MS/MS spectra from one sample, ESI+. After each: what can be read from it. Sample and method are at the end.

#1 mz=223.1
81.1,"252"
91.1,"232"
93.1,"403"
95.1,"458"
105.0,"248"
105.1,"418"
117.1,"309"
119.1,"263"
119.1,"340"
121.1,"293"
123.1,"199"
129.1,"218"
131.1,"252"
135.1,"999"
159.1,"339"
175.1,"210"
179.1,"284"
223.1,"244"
Best ion formula, uncertain: C13H19O3+. Estimated probability 0.80. It comes off at 1.9 min.

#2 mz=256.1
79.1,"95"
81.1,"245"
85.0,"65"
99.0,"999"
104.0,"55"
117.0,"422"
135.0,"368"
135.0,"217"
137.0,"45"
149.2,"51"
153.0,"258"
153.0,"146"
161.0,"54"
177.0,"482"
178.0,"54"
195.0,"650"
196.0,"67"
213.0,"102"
Probably not a sample metabolite as such: calcium adduct ion, CaC7H22NO4S+. Estimated probability 0.64. It comes off at 2.7 min.

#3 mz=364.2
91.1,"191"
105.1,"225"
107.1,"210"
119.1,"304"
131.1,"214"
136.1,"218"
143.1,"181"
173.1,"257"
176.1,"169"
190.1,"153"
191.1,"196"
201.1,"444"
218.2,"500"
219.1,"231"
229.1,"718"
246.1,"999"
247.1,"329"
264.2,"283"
Best ion formula, uncertain: C20H30NO5+. Estimated probability 0.79. It comes off at 3.2 min.
Structure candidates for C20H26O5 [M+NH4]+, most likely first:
0.14 Chrysanin, C=C1C(=O)OC2CC3(C)C(O)CCC(=C)C3C(OC(=O)C(C)=CC)C12
0.04 C=C1C(=O)OC2CC(C)C3C(OC(=O)C(C)=CC)CC4(C)OC34CC12
0.82 other

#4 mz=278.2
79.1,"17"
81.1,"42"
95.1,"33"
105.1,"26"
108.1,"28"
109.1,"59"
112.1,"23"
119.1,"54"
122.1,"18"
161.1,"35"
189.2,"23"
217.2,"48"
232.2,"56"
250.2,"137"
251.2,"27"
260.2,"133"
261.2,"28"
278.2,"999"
Best ion formula, uncertain: C17H28NO2+. Estimated probability 0.86. It comes off at 3.3 min.

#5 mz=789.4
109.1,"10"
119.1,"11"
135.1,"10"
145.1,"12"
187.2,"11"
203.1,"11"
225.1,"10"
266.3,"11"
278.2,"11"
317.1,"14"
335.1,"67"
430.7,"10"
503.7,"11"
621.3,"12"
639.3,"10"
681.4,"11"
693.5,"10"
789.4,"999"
Best ion formula, uncertain: C41H66NaO13+. Estimated probability 0.85. It comes off at 3.3 min.

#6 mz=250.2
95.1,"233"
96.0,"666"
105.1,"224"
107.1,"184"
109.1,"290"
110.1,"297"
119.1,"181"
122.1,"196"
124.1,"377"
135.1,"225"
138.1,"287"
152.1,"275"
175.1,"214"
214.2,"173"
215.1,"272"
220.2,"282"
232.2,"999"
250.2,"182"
Best ion formula, uncertain: C15H24NO2+. Estimated probability 0.57. It comes off at 3.4 min.
Structure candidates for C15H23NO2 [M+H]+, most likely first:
0.14 4-(4,8-dimethyl-6-oxonon-4-enyl)-1,2-dihydropyrrol-5-one, CC(=CC(=O)CC(C)C)CCCC1=CCNC1=O
0.06 1-(2,3-dihydro-1H-pyrrol-1-yl)-2-methyldec-8-ene-1,3-dione, CC=CCCCCC(=O)C(C)C(=O)N1C=CCC1
0.80 other

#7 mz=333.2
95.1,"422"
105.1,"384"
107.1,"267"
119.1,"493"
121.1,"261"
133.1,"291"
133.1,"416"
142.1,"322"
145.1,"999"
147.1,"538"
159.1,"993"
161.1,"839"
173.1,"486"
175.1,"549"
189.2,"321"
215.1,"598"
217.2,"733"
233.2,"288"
Ion C20H29O4+, likely [M+H]+ of C20H28O4; structure open. Estimated probability 0.80. It comes off at 3.4 min.
Structure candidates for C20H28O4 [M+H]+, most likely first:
0.14 CC(=CCO)C(=O)OC1CC=C2CC(=O)C(=C(C)C)CC2(C)C1C
0.86 other

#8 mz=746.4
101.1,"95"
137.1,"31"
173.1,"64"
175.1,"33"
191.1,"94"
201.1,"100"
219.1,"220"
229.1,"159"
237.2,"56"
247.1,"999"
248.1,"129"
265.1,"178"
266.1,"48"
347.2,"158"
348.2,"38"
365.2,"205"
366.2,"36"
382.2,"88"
Best ion formula, uncertain: C40H60NO12+. Estimated probability 0.57. It comes off at 3.4 min.

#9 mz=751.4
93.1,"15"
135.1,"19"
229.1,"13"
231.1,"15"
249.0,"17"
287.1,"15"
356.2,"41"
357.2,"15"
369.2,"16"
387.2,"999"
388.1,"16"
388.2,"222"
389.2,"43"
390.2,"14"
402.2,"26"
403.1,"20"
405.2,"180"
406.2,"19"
Best ion formula, uncertain: C40H56NaO12+. Estimated probability 0.53. It comes off at 3.5 min.

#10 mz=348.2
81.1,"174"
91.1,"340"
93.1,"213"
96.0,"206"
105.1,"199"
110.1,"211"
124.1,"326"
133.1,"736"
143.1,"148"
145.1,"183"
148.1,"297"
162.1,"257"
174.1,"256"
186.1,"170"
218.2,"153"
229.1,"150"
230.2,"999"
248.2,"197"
Best ion formula, uncertain: C20H30NO4+. Estimated probability 0.55. It comes off at 3.7 min.

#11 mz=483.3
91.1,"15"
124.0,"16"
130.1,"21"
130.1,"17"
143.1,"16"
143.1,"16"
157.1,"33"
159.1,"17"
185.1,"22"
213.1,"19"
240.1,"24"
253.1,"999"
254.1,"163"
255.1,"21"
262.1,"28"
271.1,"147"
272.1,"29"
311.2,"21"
Best ion formula, uncertain: C23H41NaO7P+. This ion alone may not settle the call. Estimated probability 0.60. It comes off at 3.7 min.

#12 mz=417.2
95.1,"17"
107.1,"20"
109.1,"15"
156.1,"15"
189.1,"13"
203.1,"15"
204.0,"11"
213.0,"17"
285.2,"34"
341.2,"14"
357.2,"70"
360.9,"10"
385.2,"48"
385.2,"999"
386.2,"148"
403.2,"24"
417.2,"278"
Ion C22H34NaO6+, likely [M+Na]+ of C22H34O6; structure open. Estimated probability 0.84. It comes off at 4.0 min.

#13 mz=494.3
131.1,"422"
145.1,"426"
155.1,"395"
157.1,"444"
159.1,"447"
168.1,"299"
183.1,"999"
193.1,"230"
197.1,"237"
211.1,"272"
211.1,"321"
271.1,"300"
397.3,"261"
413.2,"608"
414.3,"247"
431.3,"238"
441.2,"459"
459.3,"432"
Best ion formula, uncertain: C30H40NO5+. Estimated probability 0.55. It comes off at 4.2 min.

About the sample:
Instrument: Maxis II HD Bruker q-TOF
Preparation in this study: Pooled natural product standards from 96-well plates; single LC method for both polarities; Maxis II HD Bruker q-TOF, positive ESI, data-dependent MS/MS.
Run details: run type: standard
Title: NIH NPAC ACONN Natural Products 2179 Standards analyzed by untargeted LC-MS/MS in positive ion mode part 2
